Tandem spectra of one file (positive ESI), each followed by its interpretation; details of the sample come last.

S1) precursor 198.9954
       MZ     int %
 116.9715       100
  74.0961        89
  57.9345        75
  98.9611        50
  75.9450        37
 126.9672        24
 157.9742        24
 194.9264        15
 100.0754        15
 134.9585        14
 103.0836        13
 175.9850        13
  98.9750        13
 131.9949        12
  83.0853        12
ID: Likely inorganic or metal-containing ion. Estimated probability 0.65. The spectrum may be mixed. RT 7.9 min. CE 35.

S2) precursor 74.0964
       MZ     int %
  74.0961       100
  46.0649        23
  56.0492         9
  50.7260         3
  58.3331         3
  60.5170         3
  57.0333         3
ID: The ion is C4H12N+. Estimated probability 1.00. RT 7.9 min. CE 35.
Peak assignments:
m/z 46.0649 C2H8N+
m/z 74.0961 C4H12N+ precursor

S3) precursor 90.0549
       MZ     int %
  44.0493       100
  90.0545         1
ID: The ion is C3H8NO2+. Possibly formed in the source. Estimated probability 0.96. RT 8.0 min. CE 35.
Peak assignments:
m/z 44.0493 C2H6N+
m/z 90.0545 C3H8NO2+ precursor

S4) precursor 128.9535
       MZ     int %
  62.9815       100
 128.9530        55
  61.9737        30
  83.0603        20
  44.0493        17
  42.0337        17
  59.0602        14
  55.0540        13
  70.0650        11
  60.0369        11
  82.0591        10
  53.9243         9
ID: No annotation. RT 7.8 min. CE 35.

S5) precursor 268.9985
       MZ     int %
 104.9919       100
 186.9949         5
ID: Reads as salt cluster ion (C6H9O6Na4+). Estimated probability 0.97. RT 7.9 min. CE 35.

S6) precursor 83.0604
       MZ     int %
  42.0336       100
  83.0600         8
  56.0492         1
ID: The ion is C4H7N2+. Estimated probability 0.99. RT 7.9 min. CE 35.
Peak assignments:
m/z 42.0336 C2H4N+
m/z 83.0600 C4H7N2+ precursor

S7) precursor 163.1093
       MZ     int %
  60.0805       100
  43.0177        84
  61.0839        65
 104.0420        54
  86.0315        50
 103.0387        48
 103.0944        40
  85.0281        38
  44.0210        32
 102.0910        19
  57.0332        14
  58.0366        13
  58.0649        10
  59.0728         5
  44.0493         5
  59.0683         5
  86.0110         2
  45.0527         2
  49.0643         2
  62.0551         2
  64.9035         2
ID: Fragments with one fitting formula: 103.0387 C4H7O3+, 102.0910 C5H12NO+, 60.0805 C3H10N+, 58.0649 C3H8N+, 57.0332 C3H5O+, 43.0177 C2H3O+. The spectrum may be mixed. RT 8.0 min. CE 35.

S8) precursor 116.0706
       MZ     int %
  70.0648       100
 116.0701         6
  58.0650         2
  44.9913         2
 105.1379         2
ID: Ion C5H10NO2+, likely [M+H]+ of C5H9NO2; structure open. Estimated probability 0.77. RT 7.9 min. CE 35.
Peak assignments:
m/z 70.0648 C4H8N+
m/z 116.0701 C5H10NO2+ precursor
Candidates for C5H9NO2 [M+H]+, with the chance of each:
Proline, O=C(O)C1CCCN1: 0.32
Allylglycine, C=CCC(N)C(=O)O: 0.05
3-amino-4,4-dimethyloxetan-2-one, CC1(C)OC(=O)C1N: 0.03
something else: 0.60

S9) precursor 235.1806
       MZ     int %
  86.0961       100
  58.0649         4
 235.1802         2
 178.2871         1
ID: Ion C14H23N2O+, likely [M+H]+ of C14H22N2O; structure open. Estimated probability 0.99. RT 7.9 min. CE 35.
Peak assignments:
m/z 86.0961 C5H12N+
m/z 235.1802 C14H23N2O+ precursor

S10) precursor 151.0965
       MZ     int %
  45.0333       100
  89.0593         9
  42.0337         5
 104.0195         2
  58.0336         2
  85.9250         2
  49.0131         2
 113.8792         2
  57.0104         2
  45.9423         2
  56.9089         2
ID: Tentatively Triethylene glycol, OCCOCCOCCO (C6H14O4, [M+H]+). The call may need more than this one scan. Estimated probability 0.51. RT 7.9 min. CE 35.
Peak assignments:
m/z 45.0333 C2H5O+
m/z 89.0593 C4H9O2+
Candidates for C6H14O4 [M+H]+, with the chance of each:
Triethylene glycol, OCCOCCOCCO: 0.51
something else: 0.49

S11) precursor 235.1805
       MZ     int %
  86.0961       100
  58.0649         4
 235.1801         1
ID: Ion C14H23N2O+, likely [M+H]+ of C14H22N2O; structure open. Estimated probability 0.99. RT 8.0 min. CE 35.
Peak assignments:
m/z 86.0961 C5H12N+
m/z 235.1801 C14H23N2O+ precursor

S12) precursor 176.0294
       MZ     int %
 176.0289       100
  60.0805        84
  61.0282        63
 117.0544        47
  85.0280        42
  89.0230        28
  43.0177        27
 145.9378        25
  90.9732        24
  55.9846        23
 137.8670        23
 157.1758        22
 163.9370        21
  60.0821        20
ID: Unassigned. RT 8.0 min. CE 35.

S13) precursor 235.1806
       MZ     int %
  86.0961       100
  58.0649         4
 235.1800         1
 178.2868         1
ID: Ion C14H23N2O+, likely [M+H]+ of C14H22N2O; structure open. Estimated probability 0.99. RT 7.8 min. CE 35.
Peak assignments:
m/z 58.0649 C3H8N+
m/z 86.0961 C5H12N+
m/z 235.1800 C14H23N2O+ precursor

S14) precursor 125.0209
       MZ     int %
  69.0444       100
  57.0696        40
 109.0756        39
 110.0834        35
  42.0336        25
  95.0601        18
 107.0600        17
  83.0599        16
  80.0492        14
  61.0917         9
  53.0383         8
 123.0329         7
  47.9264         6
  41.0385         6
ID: The ion is C4H6NaO3+. This ion alone may not settle the call. Some main peaks are unassigned, so the spectrum may be mixed. RT 8.0 min. CE 35.

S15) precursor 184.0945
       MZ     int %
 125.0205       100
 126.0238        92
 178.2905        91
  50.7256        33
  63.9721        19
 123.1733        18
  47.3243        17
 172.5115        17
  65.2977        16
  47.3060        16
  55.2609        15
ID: The ion is C7H15NNaO3+. A better scan would help confirm this. Some main peaks are unassigned, so the spectrum may be mixed. RT 8.0 min. CE 35.

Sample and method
Species: Homo sapiens
Mass spectrometer: Thermo Orbitrap Fusion Lumos Tribrid
Study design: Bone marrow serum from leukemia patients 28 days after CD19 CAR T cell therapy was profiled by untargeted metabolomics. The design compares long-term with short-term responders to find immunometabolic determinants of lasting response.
Sample metadata: treatment: CD19 CAR T cell therapy; material: bone marrow serum; method: HILIC positive; clinical group: leukemia, short-term responder to CD19 CAR T therapy; time: day 28 after CAR T infusion
Project: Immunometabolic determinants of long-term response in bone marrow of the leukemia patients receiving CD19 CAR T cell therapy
